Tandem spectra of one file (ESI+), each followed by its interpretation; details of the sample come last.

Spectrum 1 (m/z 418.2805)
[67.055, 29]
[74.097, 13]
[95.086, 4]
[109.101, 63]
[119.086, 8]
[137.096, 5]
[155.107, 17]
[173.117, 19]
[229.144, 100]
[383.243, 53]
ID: Losses from the precursor: H2O + NH3 to 383.243. Best ion formula, uncertain: C21H40NO7+. Eluted at 10.9 min.

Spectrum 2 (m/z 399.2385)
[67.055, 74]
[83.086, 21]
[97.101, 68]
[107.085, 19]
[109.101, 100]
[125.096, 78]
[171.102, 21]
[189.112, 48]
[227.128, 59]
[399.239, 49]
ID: Peaks explained: 125.096 C8H13O+, 109.101 C8H13+, 97.101 C7H13+, 67.055 C5H7+. Likely formula C21H34O7 ([M+H]+, ion C21H35O7+). Estimated probability 0.72. Eluted at 10.3 min.

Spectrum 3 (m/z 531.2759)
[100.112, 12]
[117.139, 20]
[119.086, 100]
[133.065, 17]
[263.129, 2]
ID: Small ions: 119.086 C9H11+, 117.139 C6H17N2+, 100.112 C6H14N+. Formula candidates: C21H43N2O13+, score 0.27. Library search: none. Eluted at 11.3 min.

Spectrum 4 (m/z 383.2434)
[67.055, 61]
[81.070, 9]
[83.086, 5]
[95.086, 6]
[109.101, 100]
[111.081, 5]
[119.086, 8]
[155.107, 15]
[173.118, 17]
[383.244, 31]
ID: Likely formula C21H34O6 ([M+H]+, ion C21H35O6+). This scan alone may not settle the call. Estimated probability 0.72. Eluted at 10.8 min.

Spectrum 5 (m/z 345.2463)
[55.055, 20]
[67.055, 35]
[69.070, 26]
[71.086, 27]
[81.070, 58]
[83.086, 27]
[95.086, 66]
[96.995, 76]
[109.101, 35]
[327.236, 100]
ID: Losses from the precursor: H2O to 327.236. Formula candidates: C19H37O3S+, score 0.75. Under C19H37O3S+: peaks explained: 327.236 C19H35O2S+, 96.995 CH5O3S+. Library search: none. Eluted at 10.4 min.

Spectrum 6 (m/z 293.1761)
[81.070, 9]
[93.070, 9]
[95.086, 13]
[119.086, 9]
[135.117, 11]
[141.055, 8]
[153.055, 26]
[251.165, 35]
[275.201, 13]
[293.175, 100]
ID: Losses from the precursor: C2H2O to 251.165. Main product ions: 251.165 C15H23O3+, 153.055 C8H9O3+, 135.117 C10H15+, 119.086 C9H11+, 95.086 C7H11+, 93.070 C7H9+. Best ion formula, uncertain: C17H25O4+. Estimated probability 0.80. Eluted at 10.9 min.

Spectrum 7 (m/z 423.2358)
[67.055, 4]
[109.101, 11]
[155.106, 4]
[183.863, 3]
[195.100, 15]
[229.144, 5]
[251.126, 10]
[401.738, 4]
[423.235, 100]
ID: Peaks explained: 251.126 C12H20NaO4+, 195.100 C9H16NaO3+, 109.101 C8H13+. Best ion formula, uncertain: C21H36NaO7+. Eluted at 10.8 min.

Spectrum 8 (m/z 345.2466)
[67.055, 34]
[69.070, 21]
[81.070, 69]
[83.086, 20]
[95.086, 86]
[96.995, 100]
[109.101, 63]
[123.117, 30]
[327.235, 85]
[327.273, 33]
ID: Losses from the precursor: H2O to 327.235. Formula candidates: C19H37O3S+, score 0.63. Under C19H37O3S+: fragment formulas: 327.235 C19H35O2S+, 109.101 C8H13+, 96.995 CH5O3S+, 95.086 C7H11+, 81.070 C6H9+, 67.055 C5H7+. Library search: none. Eluted at 10.0 min.

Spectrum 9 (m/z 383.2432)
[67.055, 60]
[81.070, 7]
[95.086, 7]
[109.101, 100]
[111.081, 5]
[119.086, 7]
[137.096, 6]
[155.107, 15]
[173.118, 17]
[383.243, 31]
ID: Best ion formula, uncertain: C21H35O6+. This scan alone may not settle the call. Estimated probability 0.88. Eluted at 11.1 min.

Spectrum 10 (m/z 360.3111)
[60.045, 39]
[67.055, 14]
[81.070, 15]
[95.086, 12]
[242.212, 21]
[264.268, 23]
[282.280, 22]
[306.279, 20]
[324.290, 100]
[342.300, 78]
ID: Losses from the precursor: H2O to 342.300, 2 H2O to 324.290, 3 H2O to 306.279. Fragment formulas: 342.300 C20H40NO3+, 324.290 C20H38NO2+, 264.268 C18H34N+, 60.045 C2H6NO+. Likely formula C20H41NO4 ([M+H]+, ion C20H42NO4+). Likely class: Sphingolipids. Estimated probability 0.98. Eluted at 10.4 min.

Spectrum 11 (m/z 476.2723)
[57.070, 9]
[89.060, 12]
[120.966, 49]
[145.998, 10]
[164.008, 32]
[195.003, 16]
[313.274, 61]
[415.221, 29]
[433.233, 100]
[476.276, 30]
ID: Assigned ions: 433.233 C19H39NaO7P+, 415.221 C19H37NaO6P+, 313.274 C19H37O3+, 195.003 C3H9NaO6P+, 164.008 C2H8NNaO4P+, 89.060 C4H9O2+. Tentatively the lipid LPE 16:0 (C21H44NO7P, [M+Na]+). Estimated probability 0.58. Eluted at 11.5 min.

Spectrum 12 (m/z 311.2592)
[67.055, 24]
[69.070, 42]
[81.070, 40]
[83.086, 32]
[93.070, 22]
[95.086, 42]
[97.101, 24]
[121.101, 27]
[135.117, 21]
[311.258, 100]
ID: Peaks explained: 95.086 C7H11+, 83.086 C6H11+, 81.070 C6H9+, 69.070 C5H9+. Tentatively the lipid MG 16:1 (C19H36O4, [M+H-H2O]+). Estimated probability 0.52. Eluted at 11.1 min.

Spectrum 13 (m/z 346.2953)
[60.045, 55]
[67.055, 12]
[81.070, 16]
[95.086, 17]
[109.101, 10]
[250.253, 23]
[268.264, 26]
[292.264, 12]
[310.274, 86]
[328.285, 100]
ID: Losses from the precursor: H2O to 328.285, 2 H2O to 310.274, 3 H2O to 292.264. Peaks explained: 328.285 C19H38NO3+, 310.274 C19H36NO2+, 60.045 C2H6NO+. Likely formula C19H39NO4 ([M+H]+, ion C19H40NO4+). Estimated probability 0.99. Eluted at 9.9 min.

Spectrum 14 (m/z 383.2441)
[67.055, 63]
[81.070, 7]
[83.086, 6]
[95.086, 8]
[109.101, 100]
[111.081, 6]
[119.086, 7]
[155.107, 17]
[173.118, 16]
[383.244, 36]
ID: Formula candidates: C21H35O6+, score 0.60; C22H31N4O2+, score 0.19. Under C21H35O6+: fragments: 155.107 C9H15O2+, 109.101 C8H13+, 67.055 C5H7+. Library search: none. Eluted at 10.7 min.

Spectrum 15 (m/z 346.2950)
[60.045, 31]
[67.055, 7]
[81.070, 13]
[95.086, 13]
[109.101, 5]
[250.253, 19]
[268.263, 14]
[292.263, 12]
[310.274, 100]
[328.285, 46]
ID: Losses from the precursor: H2O to 328.285, 2 H2O to 310.274, 3 H2O to 292.263. Fragment formulas: 328.285 C19H38NO3+, 310.274 C19H36NO2+, 268.263 C17H34NO+, 250.253 C17H32N+, 95.086 C7H11+, 60.045 C2H6NO+. Likely formula C19H39NO4 ([M+H]+, ion C19H40NO4+). Estimated probability 0.99. Eluted at 9.8 min.

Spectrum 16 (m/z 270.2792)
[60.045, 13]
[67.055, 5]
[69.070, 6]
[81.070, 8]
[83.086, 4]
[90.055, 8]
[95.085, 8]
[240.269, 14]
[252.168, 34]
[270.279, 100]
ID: Losses from the precursor: CH2O to 240.269. Peaks explained: 240.269 C16H34N+, 81.070 C6H9+, 60.045 C2H6NO+. The ion is C17H36NO+. Estimated probability 0.97. Eluted at 9.8 min.
Structure candidates for C17H35NO [M+H]+, most likely first: 1-deoxymethyl-3-dehydrosphinganine, CCCCCCCCCCCCCCCC(=O)CN (10%); something else (90%)

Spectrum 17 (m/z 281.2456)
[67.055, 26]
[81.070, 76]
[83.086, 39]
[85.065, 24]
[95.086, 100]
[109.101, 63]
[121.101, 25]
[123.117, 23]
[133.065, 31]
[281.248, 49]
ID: Small ions: 123.117 C9H15+, 81.070 C6H9+, 67.055 C5H7+. Formula candidates: C16H34NaO2+, score 0.12. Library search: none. Eluted at 11.5 min.

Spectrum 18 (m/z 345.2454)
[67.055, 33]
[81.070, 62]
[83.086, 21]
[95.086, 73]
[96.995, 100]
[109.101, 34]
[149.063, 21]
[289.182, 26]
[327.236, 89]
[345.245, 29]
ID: Losses from the precursor: H2O to 327.236, C4H8 to 289.182. Small ions: 109.101 C8H13+, 95.086 C7H11+, 81.070 C6H9+. Formula candidates: C19H37O3S+, score 0.50. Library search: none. Eluted at 10.1 min.

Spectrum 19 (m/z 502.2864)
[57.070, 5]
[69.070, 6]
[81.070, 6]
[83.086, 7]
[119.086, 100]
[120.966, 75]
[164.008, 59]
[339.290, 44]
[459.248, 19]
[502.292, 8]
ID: Small ions: 119.086 C9H11+, 83.086 C6H11+, 81.070 C6H9+. Formula: undetermined. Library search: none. Eluted at 11.6 min.

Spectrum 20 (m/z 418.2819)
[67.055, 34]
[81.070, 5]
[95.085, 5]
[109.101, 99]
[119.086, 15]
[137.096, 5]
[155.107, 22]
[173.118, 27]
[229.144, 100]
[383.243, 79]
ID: Assigned ions: 229.144 C12H21O4+, 109.101 C8H13+. Best ion formula, uncertain: C21H40NO7+. Eluted at 11.0 min.

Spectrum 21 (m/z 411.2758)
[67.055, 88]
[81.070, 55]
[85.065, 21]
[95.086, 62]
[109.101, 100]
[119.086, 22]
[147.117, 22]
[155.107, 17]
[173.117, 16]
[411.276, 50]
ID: Small ions: 109.101 C8H13+, 95.086 C7H11+, 67.055 C5H7+. Formula candidates: C23H39O6+, score 0.61. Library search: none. Eluted at 11.5 min.

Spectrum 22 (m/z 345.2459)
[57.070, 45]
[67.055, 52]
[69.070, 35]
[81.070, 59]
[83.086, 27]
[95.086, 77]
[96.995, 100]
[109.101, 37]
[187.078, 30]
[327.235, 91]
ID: Losses from the precursor: H2O to 327.235. Formula candidates: C19H37O3S+, score 0.74. Under C19H37O3S+: assigned ions: 327.235 C19H35O2S+, 96.995 CH5O3S+, 95.086 C7H11+, 81.070 C6H9+, 67.055 C5H7+, 57.070 C4H9+. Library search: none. Eluted at 10.7 min.

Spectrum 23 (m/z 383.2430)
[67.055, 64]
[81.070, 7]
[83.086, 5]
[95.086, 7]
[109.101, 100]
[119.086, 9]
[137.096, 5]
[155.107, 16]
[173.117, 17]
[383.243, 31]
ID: Best ion formula, uncertain: C21H35O6+. This scan alone may not settle the call. Estimated probability 0.88. Eluted at 11.0 min.

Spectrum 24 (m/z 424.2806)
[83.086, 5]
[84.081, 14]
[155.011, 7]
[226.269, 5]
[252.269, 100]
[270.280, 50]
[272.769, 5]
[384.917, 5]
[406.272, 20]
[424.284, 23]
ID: Likely formula C20H42NO6P ([M+H]+, ion C20H43NO6P+). Estimated probability 0.89. Eluted at 11.4 min.

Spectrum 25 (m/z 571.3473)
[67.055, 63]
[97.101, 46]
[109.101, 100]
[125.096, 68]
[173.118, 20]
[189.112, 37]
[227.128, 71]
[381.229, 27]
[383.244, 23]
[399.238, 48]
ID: Peaks explained: 227.128 C12H19O4+, 125.096 C8H13O+, 109.101 C8H13+. Best ion formula, uncertain: C30H51O10+. Eluted at 11.6 min.

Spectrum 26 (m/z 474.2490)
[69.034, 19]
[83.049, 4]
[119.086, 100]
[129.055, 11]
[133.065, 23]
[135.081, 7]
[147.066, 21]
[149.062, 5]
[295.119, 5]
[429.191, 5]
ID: Formula candidates: C26H36NO7+, score 0.86. Under C26H36NO7+: main product ions: 147.066 C6H11O4+, 133.065 C9H9O+, 119.086 C9H11+, 69.034 C4H5O+. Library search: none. Eluted at 10.5 min.

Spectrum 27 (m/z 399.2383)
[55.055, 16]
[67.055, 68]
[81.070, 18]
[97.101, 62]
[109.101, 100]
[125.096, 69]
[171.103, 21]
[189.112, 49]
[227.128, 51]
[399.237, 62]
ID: Main product ions: 227.128 C12H19O4+, 189.112 C9H17O4+, 125.096 C8H13O+, 109.101 C8H13+, 97.101 C7H13+, 67.055 C5H7+. Likely formula C21H34O7 ([M+H]+, ion C21H35O7+). Estimated probability 0.71. Eluted at 10.1 min.

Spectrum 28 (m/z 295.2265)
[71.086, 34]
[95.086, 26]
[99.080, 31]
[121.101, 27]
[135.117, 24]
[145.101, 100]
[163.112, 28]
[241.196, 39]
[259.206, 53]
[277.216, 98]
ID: Losses from the precursor: H2O to 277.216, 2 H2O to 259.206, 3 H2O to 241.196. Peaks explained: 277.216 C18H29O2+, 259.206 C18H27O+, 241.196 C18H25+, 145.101 C11H13+. Likely the lipid FA 18:3;O (C18H30O3, [M+H]+). Estimated probability 0.82. Eluted at 10.6 min.

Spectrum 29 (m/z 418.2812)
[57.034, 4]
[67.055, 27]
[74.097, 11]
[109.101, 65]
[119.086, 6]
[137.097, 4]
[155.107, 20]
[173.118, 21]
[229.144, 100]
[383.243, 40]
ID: Losses from the precursor: H2O + NH3 to 383.243. Fragment formulas: 229.144 C12H21O4+, 109.101 C8H13+. Best ion formula, uncertain: C21H40NO7+. Eluted at 10.8 min.

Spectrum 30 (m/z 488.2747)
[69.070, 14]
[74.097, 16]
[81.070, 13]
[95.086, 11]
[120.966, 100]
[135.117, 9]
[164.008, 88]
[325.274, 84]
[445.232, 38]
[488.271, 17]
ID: Main product ions: 445.232 C20H39NaO7P+, 325.274 C20H37O3+, 164.008 C2H8NNaO4P+, 81.070 C6H9+, 74.097 C4H12N+, 69.070 C5H9+. The ion is C22H44NNaO7P+. Likely class: Glycerophospholipids. Estimated probability 0.98. Eluted at 11.4 min.

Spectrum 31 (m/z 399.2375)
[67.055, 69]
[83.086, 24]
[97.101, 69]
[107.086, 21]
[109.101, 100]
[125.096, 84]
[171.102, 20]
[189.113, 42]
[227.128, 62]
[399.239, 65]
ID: Fragment formulas: 227.128 C12H19O4+, 189.113 C9H17O4+, 125.096 C8H13O+, 109.101 C8H13+, 97.101 C7H13+, 67.055 C5H7+. Likely formula C21H34O7 ([M+H]+, ion C21H35O7+). Estimated probability 0.72. Eluted at 10.4 min.

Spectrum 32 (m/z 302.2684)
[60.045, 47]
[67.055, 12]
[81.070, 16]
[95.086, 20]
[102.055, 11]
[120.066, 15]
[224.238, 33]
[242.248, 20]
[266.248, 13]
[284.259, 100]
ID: Losses from the precursor: H2O to 284.259, 2 H2O to 266.248, C2H4O2 to 242.248. Peaks explained: 284.259 C17H34NO2+, 242.248 C15H32NO+, 224.238 C15H30N+, 60.045 C2H6NO+. Tentatively the lipid Cer 17:0;O2 (C17H35NO3, [M+H]+). Estimated probability 0.67. Eluted at 11.4 min.

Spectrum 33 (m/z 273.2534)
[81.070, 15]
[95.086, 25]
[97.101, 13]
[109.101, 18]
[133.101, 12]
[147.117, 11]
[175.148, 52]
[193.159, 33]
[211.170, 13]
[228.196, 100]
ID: Losses from the precursor: C2H7N to 228.196. Small ions: 109.101 C8H13+, 97.101 C7H13+, 95.086 C7H11+. Formula candidates: C15H33N2O2+, score 0.13. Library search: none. Eluted at 9.9 min.

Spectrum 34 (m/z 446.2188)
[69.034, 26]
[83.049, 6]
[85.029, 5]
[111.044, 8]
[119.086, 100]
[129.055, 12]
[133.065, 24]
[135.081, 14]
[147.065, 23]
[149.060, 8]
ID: Best ion formula, uncertain: C24H32NO7+. Another ion of the same compound would help confirm this. Estimated probability 0.56. Eluted at 10.4 min.

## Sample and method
Species: Bacteroides thetaiotaomicron
MS platform: Q Exactive
Preparation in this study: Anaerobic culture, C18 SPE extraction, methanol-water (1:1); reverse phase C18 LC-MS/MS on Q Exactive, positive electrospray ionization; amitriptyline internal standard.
Strain: VPI-5482
Method: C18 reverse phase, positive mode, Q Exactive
Medium: PSB
Treatment: Fries extract
Extract: C18 SPE, methanol-water (1:1)
Time: 72 h
Study: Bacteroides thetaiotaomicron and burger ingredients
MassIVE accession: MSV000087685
